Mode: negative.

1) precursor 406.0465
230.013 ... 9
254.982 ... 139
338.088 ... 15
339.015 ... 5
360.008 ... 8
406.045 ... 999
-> Not annotated. Energy setting: 10.

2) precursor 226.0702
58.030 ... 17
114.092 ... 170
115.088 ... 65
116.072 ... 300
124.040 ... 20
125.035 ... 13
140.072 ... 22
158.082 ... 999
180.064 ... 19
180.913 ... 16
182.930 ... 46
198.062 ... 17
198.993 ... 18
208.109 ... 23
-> Fragments with one fitting formula: 116.072 C5H10NO2-. Energy setting: 25.

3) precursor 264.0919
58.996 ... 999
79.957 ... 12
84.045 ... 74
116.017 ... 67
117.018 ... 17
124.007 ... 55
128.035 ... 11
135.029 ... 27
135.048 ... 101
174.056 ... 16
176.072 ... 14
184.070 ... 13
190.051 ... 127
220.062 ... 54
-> Losses from the precursor: C5H7NO3 to 135.048. Tentative formulas, best first: C10H18NO5S- (score 0.76, explains 74%). Top candidate: [M-H]- of C10H19NO5S. If C10H18NO5S-: main product ions: 135.048 C5H11O2S-, 116.017 C4H6NOS-, 84.045 C4H6NO-, 58.996 C2H3S-. Energy setting: 30.

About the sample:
Organism listed for the study: Homo sapiens
Project: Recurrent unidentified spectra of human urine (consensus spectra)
